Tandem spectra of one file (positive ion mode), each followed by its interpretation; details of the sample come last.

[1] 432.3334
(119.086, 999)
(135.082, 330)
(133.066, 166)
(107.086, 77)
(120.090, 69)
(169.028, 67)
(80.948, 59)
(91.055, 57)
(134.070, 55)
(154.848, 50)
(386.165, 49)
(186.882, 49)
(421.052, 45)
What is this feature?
Small ions: 119.086 C9H11+, 107.086 C8H11+, 91.055 C7H7+. Formula: undetermined. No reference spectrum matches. tR 279 s.

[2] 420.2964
(227.128, 999) <C12H19O4+>
(351.253, 904)
(277.216, 733) <C18H29O2+>
(125.096, 703) <C8H13O+>
(97.101, 653) <C7H13+>
(81.070, 646) <C6H9+>
(109.101, 632) <C8H13+>
(189.113, 586) <C9H17O4+>
(107.086, 482) <C8H11+>
(99.080, 461) <C6H11O+>
(173.120, 435) <C12H15N+•>
(93.070, 428) <C7H9+>
(83.086, 410) <C6H11+>
(95.085, 373) <C7H11+>
Which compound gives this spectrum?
Ion formula probably C21H42NO7+. tR 285 s.

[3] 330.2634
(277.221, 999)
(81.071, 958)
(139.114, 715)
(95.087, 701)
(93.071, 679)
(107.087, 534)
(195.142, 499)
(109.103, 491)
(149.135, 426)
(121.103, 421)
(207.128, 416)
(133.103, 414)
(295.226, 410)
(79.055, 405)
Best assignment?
The ion is C18H36NO4+. This scan alone may not settle the call. Some main peaks are unassigned, so the spectrum may be mixed. tR 293 s.

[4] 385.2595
(293.211, 999) <C18H29O3+>
(294.214, 220)
(367.248, 195) <C21H35O5+>
(99.081, 70) <C6H11O+>
(275.200, 57) <C18H27O2+>
(368.250, 52)
(293.180, 47)
(81.070, 45) <C6H9+>
What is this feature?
Tentatively the lipid MG 18:3;O2 (C21H36O6, [M+H]+). tR 294 s.

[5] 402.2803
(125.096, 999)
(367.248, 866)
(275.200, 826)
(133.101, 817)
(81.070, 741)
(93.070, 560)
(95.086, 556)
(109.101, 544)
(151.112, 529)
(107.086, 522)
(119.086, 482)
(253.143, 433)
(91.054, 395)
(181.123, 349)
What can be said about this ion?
Small ions: 133.101 C10H13+, 119.086 C9H11+, 109.101 C8H13+, 107.086 C8H11+, 95.086 C7H11+, 93.070 C7H9+, 91.054 C7H7+, 81.070 C6H9+. Often a marker: 91.054 (benzyl or tropylium); isomers are possible. Formula: undetermined. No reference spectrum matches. tR 302 s.

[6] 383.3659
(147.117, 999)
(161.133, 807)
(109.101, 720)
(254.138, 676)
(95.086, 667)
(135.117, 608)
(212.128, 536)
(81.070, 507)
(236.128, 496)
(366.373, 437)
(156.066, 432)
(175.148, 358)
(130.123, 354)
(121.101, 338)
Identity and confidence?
Small ions: 161.133 C12H17+, 147.117 C11H15+, 135.117 C10H15+, 121.101 C9H13+, 109.101 C8H13+, 95.086 C7H11+, 81.070 C6H9+. Formula: undetermined. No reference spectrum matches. tR 321 s.

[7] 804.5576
(146.982, 999) <C2H5NaO4P+>
(86.097, 479) <C5H12N+>
(621.486, 414)
(184.074, 404)
(745.478, 222) <C41H71NaO8P+>
(804.552, 206) <C44H80NNaO8P+ precursor>
(622.490, 189)
(81.070, 155) <C6H9+>
(746.482, 144) <C41H72NaO8P+•>
(95.086, 130) <C7H11+>
(599.504, 72)
(109.101, 57) <C8H13+>
(79.055, 47) <C6H7+>
(93.070, 42) <C7H9+>
What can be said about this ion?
Likely the lipid PC 36:4 (C44H80NO8P, [M+Na]+). This scan alone may not settle the call. tR 335 s.

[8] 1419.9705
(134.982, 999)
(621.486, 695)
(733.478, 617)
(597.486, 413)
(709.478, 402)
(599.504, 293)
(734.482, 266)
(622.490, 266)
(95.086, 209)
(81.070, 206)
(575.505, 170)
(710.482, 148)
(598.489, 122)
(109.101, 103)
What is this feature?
Small ions: 109.101 C8H13+, 95.086 C7H11+, 81.070 C6H9+. Formula: undetermined. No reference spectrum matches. tR 347 s.

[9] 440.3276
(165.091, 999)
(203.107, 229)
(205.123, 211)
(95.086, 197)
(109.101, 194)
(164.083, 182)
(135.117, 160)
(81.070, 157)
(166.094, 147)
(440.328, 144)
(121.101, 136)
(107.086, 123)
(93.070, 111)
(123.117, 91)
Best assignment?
Ranked ion formulas (unconfirmed): C27H42N3O2+, score 0.54. Top candidate: [M+H]+ of C27H41N3O2. If C27H42N3O2+: main product ions: 205.123 C13H17O2+, 203.107 C13H15O2+, 165.091 C10H13O2+, 135.117 C10H15+, 123.117 C9H15+, 121.101 C9H13+, 109.101 C8H13+, 107.086 C8H11+, 95.086 C7H11+, 93.070 C7H9+, 81.070 C6H9+. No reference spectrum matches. tR 347 s.

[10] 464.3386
(250.144, 999) <C14H20NO3+>
(464.338, 788) <C27H46NO5+ precursor>
(191.107, 520) <C12H15O2+>
(232.134, 443) <C14H18NO2+>
(149.096, 325) <C10H13O+>
(278.139, 301) <C15H20NO4+>
(190.123, 267) <C12H16NO+>
(89.061, 244)
(133.088, 180)
(306.211, 168)
(251.150, 142)
(109.102, 137) <C8H13+>
(352.214, 110)
(283.266, 81)
What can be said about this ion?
Ion formula probably C27H46NO5+. This scan alone may not settle the call. tR 351 s.

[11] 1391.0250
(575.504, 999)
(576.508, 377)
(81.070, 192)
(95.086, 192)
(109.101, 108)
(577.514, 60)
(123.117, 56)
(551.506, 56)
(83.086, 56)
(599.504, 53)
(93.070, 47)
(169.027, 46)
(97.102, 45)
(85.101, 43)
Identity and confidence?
Small ions: 123.117 C9H15+, 109.101 C8H13+, 95.086 C7H11+, 83.086 C6H11+, 81.070 C6H9+. Formula: undetermined. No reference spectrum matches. tR 374 s.

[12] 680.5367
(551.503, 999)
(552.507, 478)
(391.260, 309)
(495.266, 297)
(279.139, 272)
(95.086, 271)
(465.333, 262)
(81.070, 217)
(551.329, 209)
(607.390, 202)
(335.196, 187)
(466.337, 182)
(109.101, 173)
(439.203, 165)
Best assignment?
Small ions: 109.101 C8H13+, 95.086 C7H11+, 81.070 C6H9+. Formula: undetermined. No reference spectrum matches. tR 389 s.

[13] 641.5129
(641.513, 999) <C39H70NaO5+ precursor>
(193.050, 363) <C10H9O4+>
(211.060, 233) <C10H11O5+>
(151.039, 119) <C8H7O3+>
(156.066, 118)
(253.071, 75)
(184.060, 61)
(229.071, 60)
(202.072, 56)
(296.185, 54)
(426.323, 50)
(314.196, 44)
(181.050, 40) <C9H9O4+>
(271.085, 32)
Best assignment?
Ion C39H70NaO5+, likely [M+Na]+ of C39H70O5; structure open. This scan alone may not settle the call. tR 398 s.

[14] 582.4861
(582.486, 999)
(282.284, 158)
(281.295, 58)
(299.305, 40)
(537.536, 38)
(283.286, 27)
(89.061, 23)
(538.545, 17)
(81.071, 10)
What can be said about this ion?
The ion is C36H65NNaO3+. Another ion of the same compound would help confirm this. tR 401 s.

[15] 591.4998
(95.086, 999) <C7H11+>
(81.070, 940) <C6H9+>
(279.232, 874) <C18H31O2+>
(109.101, 432) <C8H13+>
(121.101, 312) <C9H13+>
(123.117, 285) <C9H15+>
(261.221, 274) <C18H29O+>
(293.247, 259) <C19H33O2+>
(313.273, 256) <C19H37O3+>
(135.117, 225) <C10H15+>
(99.081, 223) <C6H11O+>
(147.117, 210) <C11H15+>
(280.237, 209)
(93.070, 207) <C7H9+>
Identity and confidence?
Ion formula probably C37H67O5+. tR 408 s.

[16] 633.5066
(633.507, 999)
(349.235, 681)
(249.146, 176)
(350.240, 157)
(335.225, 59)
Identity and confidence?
Ranked ion formulas (unconfirmed): C34H69N2O8+, score 0.12. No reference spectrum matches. tR 418 s.

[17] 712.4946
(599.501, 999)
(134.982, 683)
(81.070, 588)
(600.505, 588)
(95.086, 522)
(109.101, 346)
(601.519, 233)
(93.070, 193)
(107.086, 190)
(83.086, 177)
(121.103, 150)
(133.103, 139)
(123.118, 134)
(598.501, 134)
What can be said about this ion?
Ion formula probably C39H71NO8P+. This scan alone may not settle the call. tR 420 s.

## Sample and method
Organism or sample type: Zea mays
Acquired on: Q-Exactive
Study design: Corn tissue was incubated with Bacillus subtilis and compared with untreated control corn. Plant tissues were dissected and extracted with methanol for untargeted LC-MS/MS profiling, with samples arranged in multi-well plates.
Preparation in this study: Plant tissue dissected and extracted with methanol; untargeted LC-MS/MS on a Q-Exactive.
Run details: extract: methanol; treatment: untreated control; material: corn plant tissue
Study: Corn-Bacillus Interaction V
